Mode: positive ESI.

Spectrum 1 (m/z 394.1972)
**High** 120.080 [C8H10N+], 233.164 [C14H21N2O+]
**Mid** 86.097 [C5H12N+], 95.058, 110.993 [CH3O6+], 121.082, 132.081 [C9H10N+], 136.070 [C3H10N3O3+], 157.147, 182.078, 186.112 [C9H16NO3+], 191.081 [C10H11N2O2+], 206.972, 213.126 [C13H15N3+•], 229.117 [C10H17N2O4+], 234.115 [C16H14N2+•], 244.168 [C16H22NO+], 247.124, 270.097 [C12H16NO6+], 337.159, 342.149, 348.164
Best ion formula, uncertain: C19H28N3O6+. Estimated probability 0.61. Elutes at 2.3 min.
Structure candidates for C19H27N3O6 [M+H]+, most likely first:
Phe-Asp-Ile, CCC(C)C(NC(=O)C(CC(=O)O)NC(=O)C(N)Cc1ccccc1)C(=O)O 0.16
Phe-Asp-Leu, CC(C)CC(NC(=O)C(CC(=O)O)NC(=O)C(N)Cc1ccccc1)C(=O)O 0.08
Phe-Ile-Asp, CCC(C)C(NC(=O)C(N)Cc1ccccc1)C(=O)NC(CC(=O)O)C(=O)O 0.06
Leu-Phe-Asp, CC(C)CC(N)C(=O)NC(Cc1ccccc1)C(=O)NC(CC(=O)O)C(=O)O 0.05
other 0.65

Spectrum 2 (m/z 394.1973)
**High** 120.081 [C8H10N+], 234.112 [C13H16NO3+], 281.111 [C13H17N2O5+]
**Mid** 86.099, 121.084, 136.075 [C8H10NO+], 144.080 [C10H10N+], 161.059 [C10H9O2+], 162.092, 182.083 [C12H10N2+•], 187.145, 194.111, 198.089, 216.102 [C13H14NO2+], 233.167, 235.117, 237.128 [C17H17O+], 265.118 [C13H17N2O4+], 282.117, 293.082, 341.155, 359.176
Ion C19H28N3O6+, likely [M+H]+ of C19H27N3O6; structure open. A better scan would help confirm this. Estimated probability 0.70. Elutes at 2.3 min.

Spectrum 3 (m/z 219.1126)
**High** 103.054 [C8H7+], 120.081 [C8H10N+]
**Mid** 91.055, 113.033 [C4H5N2O2+], 121.084, 128.059, 146.096 [C10H12N+]
**Low** 93.072, 104.055, 105.069 [C8H9+], 117.057, 118.063, 131.071
Ion C12H15N2O2+, likely [M+H]+ of C12H14N2O2; structure open. Class: Carboxylic acids and derivatives. A better scan would help confirm this. Estimated probability 0.93. Elutes at 2.4 min.
Structure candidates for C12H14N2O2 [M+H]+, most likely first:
Cyclo(L-Phe-Ala), CC1NC(=O)C(Cc2ccccc2)NC1=O 0.40
other 0.60

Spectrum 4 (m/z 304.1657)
**High** 146.060 [C9H8NO+], 188.070 [C11H10NO2+]
**Mid** 118.065 [C8H8N+], 144.080 [C10H10N+], 147.063, 159.092 [C10H11N2+], 170.060 [C11H8NO+], 189.073
**Low** 130.066, 132.080 [C9H10N+], 142.065, 145.082, 205.097
[M+H]+ of C16H21N3O3; a weak lead is Val-trp, CC(C)C(N)C(=O)NC(Cc1c[nH]c2ccccc12)C(=O)O or something close to it. Estimated probability 0.63. Elutes at 2.4 min.
Structure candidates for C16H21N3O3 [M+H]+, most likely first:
Val-trp, CC(C)C(N)C(=O)NC(Cc1c[nH]c2ccccc12)C(=O)O 0.63
2-(2-aminopentanoylamino)-3-(1H-indol-3-yl)propanoic acid, CCCC(N)C(=O)NC(Cc1c[nH]c2ccccc12)C(=O)O 0.07
tryptophylvaline, CC(C)C(NC(=O)C(N)Cc1c[nH]c2ccccc12)C(=O)O 0.04
other 0.26

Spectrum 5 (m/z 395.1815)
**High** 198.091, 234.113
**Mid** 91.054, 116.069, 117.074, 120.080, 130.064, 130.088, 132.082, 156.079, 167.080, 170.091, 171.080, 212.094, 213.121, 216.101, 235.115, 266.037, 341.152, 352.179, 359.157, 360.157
By mass alone: 170.091 C7H12N3O2+, 120.080 C8H10N+, 91.054 C7H7+. Elutes at 2.5 min.

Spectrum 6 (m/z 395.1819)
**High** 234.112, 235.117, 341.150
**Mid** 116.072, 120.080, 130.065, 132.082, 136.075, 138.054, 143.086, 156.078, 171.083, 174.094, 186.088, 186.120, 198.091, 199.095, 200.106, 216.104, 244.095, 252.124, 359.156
Mass differences fit 3 H2O to 341.150. By mass alone: 143.086 C11H11+, 138.054 C7H8NO2+, 130.065 C9H8N+, 120.080 C8H10N+. Elutes at 2.5 min.

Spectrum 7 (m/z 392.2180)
**High** 120.080 [C8H10N+], 136.076 [C8H10NO+], 234.112 [C13H16NO3+]
**Mid** 86.096 [C5H12N+], 91.055 [C7H7+], 110.072, 116.072, 129.103 [C6H13N2O+], 130.064 [C9H8N+], 132.079, 137.080, 144.079, 183.149 [C10H19N2O+], 198.089 [C10H14O4+•], 200.111, 212.092 [C10H14NO4+], 216.102 [C13H14NO2+], 233.060, 249.163 [C19H21+], 250.159 [C18H20N+], 341.149, 359.162
Ion C20H30N3O5+, likely [M+H]+ of C20H29N3O5; structure open. Estimated probability 0.85. Elutes at 2.5 min.
Structure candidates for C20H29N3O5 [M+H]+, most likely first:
Tyr-Ile-Pro, CCC(C)C(NC(=O)C(N)Cc1ccc(O)cc1)C(=O)N1CCCC1C(=O)O 0.23
Leu-Tyr-Pro, CC(C)CC(N)C(=O)NC(Cc1ccc(O)cc1)C(=O)N1CCCC1C(=O)O 0.12
Tyr-Leu-Pro, CC(C)CC(NC(=O)C(N)Cc1ccc(O)cc1)C(=O)N1CCCC1C(=O)O 0.11
Ile-Tyr-Pro, CCC(C)C(N)C(=O)NC(Cc1ccc(O)cc1)C(=O)N1CCCC1C(=O)O 0.06
other 0.48

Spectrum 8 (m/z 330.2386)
**High** 86.096 [C5H12N+], 136.075 [C8H10NO+], 185.163 [C10H21N2O+]
**Mid** 87.099, 92.056, 110.074, 116.068, 119.051, 120.079, 123.054, 129.065 [C5H9N2O2+], 137.074, 150.055 [C8H8NO2+], 156.138 [C9H18NO+], 186.168, 187.143, 229.155 [C11H21N2O3+], 230.158, 231.173 [C14H21N3+•], 243.134 [C11H19N2O4+], 283.115, 313.178
Best ion formula, uncertain: C16H32N3O4+. Estimated probability 0.64. Elutes at 2.5 min.
Structure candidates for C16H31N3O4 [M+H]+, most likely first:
Leu-Val-Val, CC(C)CC(N)C(=O)NC(C(=O)NC(C(=O)O)C(C)C)C(C)C 0.15
CCCCC(CN(O)C=O)C(=O)NC(C(=O)N(C)C)C(C)(C)C 0.08
Val-Ile-Val, CCC(C)C(NC(=O)C(N)C(C)C)C(=O)NC(C(=O)O)C(C)C 0.05
Ile-Val-Val, CCC(C)C(N)C(=O)NC(C(=O)NC(C(=O)O)C(C)C)C(C)C 0.04
other 0.68

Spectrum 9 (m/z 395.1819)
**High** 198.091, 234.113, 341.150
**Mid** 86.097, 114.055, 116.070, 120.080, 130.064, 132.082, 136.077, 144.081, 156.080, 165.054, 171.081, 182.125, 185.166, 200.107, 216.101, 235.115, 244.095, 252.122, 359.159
Mass differences fit 3 H2O to 341.150. By mass alone: 156.080 C11H10N+, 130.064 C9H8N+, 120.080 C8H10N+, 116.070 C5H10NO2+, 114.055 C5H8NO2+, 86.097 C5H12N+. Commonly read as 86.097 (leucine or isoleucine immonium), though other structures fit. Elutes at 2.6 min.

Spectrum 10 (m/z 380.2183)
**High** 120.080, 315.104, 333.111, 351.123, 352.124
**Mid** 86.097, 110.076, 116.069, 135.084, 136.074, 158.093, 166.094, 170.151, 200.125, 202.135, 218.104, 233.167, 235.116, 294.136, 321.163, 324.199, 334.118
Best ion formula, uncertain: C19H30N3O5+. A better scan would help confirm this. Some main peaks are unassigned, so the spectrum may be mixed. Elutes at 2.6 min.

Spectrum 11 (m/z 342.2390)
**High** 86.098, 116.070 [C5H10NO2+], 199.181 [C11H23N2O+]
**Mid** 109.075 [C6H9N2+], 114.059, 120.080 [C8H10N+], 145.055, 156.074, 156.100, 168.039 [C6H6N3O3+], 172.041, 184.096 [C9H14NO3+], 186.106, 197.108, 206.097, 207.099, 227.081, 229.152, 235.111, 273.170, 326.130, 340.164
Ion C17H32N3O4+, likely [M+H]+ of C17H31N3O4; structure open. Estimated probability 0.81. Elutes at 2.6 min.
Structure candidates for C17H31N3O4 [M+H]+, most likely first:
Leu-Ile-Pro, CCC(C)C(NC(=O)C(N)CC(C)C)C(=O)N1CCCC1C(=O)O 0.20
Ile-Ile-Pro, CCC(C)C(N)C(=O)NC(C(=O)N1CCCC1C(=O)O)C(C)CC 0.18
Ile-Leu-Pro, CCC(C)C(N)C(=O)NC(CC(C)C)C(=O)N1CCCC1C(=O)O 0.18
Leu-Leu-Pro, CC(C)CC(N)C(=O)NC(CC(C)C)C(=O)N1CCCC1C(=O)O 0.17
other 0.27

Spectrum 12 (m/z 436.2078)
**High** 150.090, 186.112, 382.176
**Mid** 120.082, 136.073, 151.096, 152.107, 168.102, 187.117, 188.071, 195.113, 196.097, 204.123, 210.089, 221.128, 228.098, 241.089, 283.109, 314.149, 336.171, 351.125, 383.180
Mass differences fit 3 H2O to 382.176. By mass alone: 168.102 C9H14NO2+, 152.107 C9H14NO+. Elutes at 2.6 min.

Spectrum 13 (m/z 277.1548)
**High** 103.053 [C8H7+], 107.050, 120.080 [C8H10N+], 136.076 [C8H10NO+]
**Mid** 91.055, 93.069 [C7H9+], 111.069, 114.045, 117.083, 119.047, 121.066, 121.088, 137.055, 137.081, 147.073, 147.115, 162.092 [C10H12NO+], 164.983, 171.117 [C13H15+], 204.141, 216.118, 219.066
Ion C15H21N2O3+, likely [M+H]+ of C15H20N2O3; structure open. A better scan would help confirm this. Estimated probability 0.77. Elutes at 2.6 min.
Structure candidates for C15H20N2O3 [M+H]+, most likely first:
Cyclo(Tyr-Leu), CC(C)CC1NC(=O)C(Cc2ccc(O)cc2)NC1=O 0.17
CCC(C)C1NC(=O)C(Cc2ccc(O)cc2)NC1=O 0.04
other 0.79

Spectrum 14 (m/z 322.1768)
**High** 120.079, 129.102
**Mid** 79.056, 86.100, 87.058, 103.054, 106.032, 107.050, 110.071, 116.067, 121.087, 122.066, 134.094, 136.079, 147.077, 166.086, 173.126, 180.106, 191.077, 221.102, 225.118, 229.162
Ion C16H24N3O4+, likely [M+H]+ of C16H23N3O4; structure open. Elutes at 2.7 min.

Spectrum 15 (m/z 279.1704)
**High** 86.096 [C5H12N+], 120.080 [C8H10N+]
**Mid** 87.099, 103.052, 107.048, 121.065 [C8H9O+], 133.067, 146.059, 166.086 [C9H12NO2+], 172.075, 232.094
**Low** 110.067, 121.084, 126.054 [C6H8NO2+], 136.078, 138.056, 156.077, 168.082, 173.092 [C7H13N2O3+], 216.104, 233.100, 241.036
[M+H]+ of C15H22N2O3; a weak lead is H-Phe-Leu-OH, CC(C)CC(NC(=O)C(N)Cc1ccccc1)C(=O)O or something close to it. Estimated probability 0.61. Elutes at 2.7 min.
Structure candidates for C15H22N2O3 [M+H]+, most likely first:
H-Leu-Phe-OH, CC(C)CC(N)C(=O)NC(Cc1ccccc1)C(=O)O 0.15
2-(2-aminohexanoylamino)-3-phenylpropanoic acid, CCCCC(N)C(=O)NC(Cc1ccccc1)C(=O)O 0.06
H-Ile-Phe, CCC(C)C(N)C(=O)NC(Cc1ccccc1)C(=O)O 0.04
Phenylalanylisoleucine, CCC(C)C(NC(=O)C(N)Cc1ccccc1)C(=O)O 0.04
H-Phe-Leu-OH, CC(C)CC(NC(=O)C(N)Cc1ccccc1)C(=O)O 0.03
other 0.68

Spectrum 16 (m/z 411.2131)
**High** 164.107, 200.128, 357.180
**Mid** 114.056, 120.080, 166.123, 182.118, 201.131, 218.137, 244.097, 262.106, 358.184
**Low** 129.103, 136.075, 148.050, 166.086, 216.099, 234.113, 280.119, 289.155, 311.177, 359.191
By mass alone: 166.123 C10H16NO+, 164.107 C10H14NO+, 120.080 C8H10N+. Elutes at 2.7 min.

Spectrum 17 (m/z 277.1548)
**High** 107.049 [C7H7O+], 119.051, 136.075 [C8H10NO+]
**Mid** 84.081 [C5H10N+], 86.097 [C5H12N+], 91.057, 108.053, 113.033, 120.081 [C8H10N+], 121.064 [C8H9O+], 126.095, 131.048, 135.100, 137.061, 137.077, 166.083, 171.111, 204.139 [C13H18NO+], 249.164, 257.103
**Low** 118.063, 134.072
[M+H]+ of C15H20N2O3; probably Cyclo(Tyr-Leu), CC(C)CC1NC(=O)C(Cc2ccc(O)cc2)NC1=O or a near isomer. Class: Carboxylic acids and derivatives. Estimated probability 0.75. Elutes at 2.8 min.
Structure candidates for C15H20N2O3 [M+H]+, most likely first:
Cyclo(Tyr-Leu), CC(C)CC1NC(=O)C(Cc2ccc(O)cc2)NC1=O 0.75
CCC(C)C1NC(=O)C(Cc2ccc(O)cc2)NC1=O 0.06
other 0.19

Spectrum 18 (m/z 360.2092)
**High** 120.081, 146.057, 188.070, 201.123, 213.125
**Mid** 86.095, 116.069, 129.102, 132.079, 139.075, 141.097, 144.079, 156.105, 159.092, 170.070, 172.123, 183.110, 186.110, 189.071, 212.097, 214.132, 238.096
By mass alone: 170.070 C10H8N3+, 120.081 C8H10N+. Commonly read as 120.081 (phenylalanine immonium), though other structures fit. Elutes at 2.9 min.

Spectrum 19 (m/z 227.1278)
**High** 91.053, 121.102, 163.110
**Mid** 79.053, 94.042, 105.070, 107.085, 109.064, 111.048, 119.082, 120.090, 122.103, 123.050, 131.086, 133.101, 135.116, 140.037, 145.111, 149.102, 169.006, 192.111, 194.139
Ion formula C12H19O4+; adduct and structure open. Elutes at 2.9 min.

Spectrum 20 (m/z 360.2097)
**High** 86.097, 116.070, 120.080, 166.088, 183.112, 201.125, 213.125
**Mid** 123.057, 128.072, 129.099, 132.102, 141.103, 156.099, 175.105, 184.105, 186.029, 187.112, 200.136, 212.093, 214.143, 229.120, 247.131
By mass alone: 120.080 C8H10N+, 116.070 C5H10NO2+, 86.097 C5H12N+. Commonly read as 120.080 (phenylalanine immonium), 86.097 (leucine or isoleucine immonium), though other structures fit. Elutes at 3.0 min.

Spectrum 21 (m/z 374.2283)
**High** 86.095, 120.081 [C8H10N+], 146.058, 188.069, 197.128 [C10H17N2O2+], 215.138 [C10H19N2O3+], 242.151
**Mid** 102.053, 116.074, 129.065 [C5H9N2O2+], 129.099, 132.079, 132.101 [C6H14NO2+], 143.118 [C7H15N2O+], 159.089, 166.084, 189.075, 205.095, 214.141, 233.165 [C14H21N2O+], 243.133 [C11H19N2O4+], 245.181
Best ion formula, uncertain: C17H32N3O6+. Estimated probability 0.54. Elutes at 3.0 min.
Structure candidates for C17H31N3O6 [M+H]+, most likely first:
Ile-Glu-Leu, CCC(C)C(N)C(=O)NC(CCC(=O)O)C(=O)NC(CC(C)C)C(=O)O 0.16
Glu-Ile-Leu, CCC(C)C(NC(=O)C(N)CCC(=O)O)C(=O)NC(CC(C)C)C(=O)O 0.08
Glu-Leu-Ile, CCC(C)C(NC(=O)C(CC(C)C)NC(=O)C(N)CCC(=O)O)C(=O)O 0.06
other 0.70

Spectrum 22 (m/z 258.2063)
**High** 222.185 [C14H24NO+], 240.195 [C14H26NO2+]
**Mid** 123.084, 223.189, 241.202, 258.208 [precursor]
**Low** 92.060, 105.072, 110.069, 119.082, 120.084, 123.045, 123.114, 127.058, 144.084, 147.117, 176.143, 181.111, 184.085, 223.156, 224.099, 229.094
Ion C14H28NO3+, likely [M+H]+ of C14H27NO3; structure open. Estimated probability 0.86. Elutes at 3.0 min.
Structure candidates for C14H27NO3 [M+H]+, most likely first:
CC1NC(CCCCCCCC(=O)O)CCC1O 0.12
other 0.88

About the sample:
Organism: Mus musculus
Acquired on: impact
Study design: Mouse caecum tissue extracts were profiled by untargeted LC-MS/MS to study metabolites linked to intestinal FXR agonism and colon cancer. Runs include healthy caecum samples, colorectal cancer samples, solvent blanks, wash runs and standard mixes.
Sample: extract: methanol-water (1:1); material: caecum tissue; health: healthy; method: C18 RP-UHPLC, Bruker Maxis Impact, positive ESI
Study: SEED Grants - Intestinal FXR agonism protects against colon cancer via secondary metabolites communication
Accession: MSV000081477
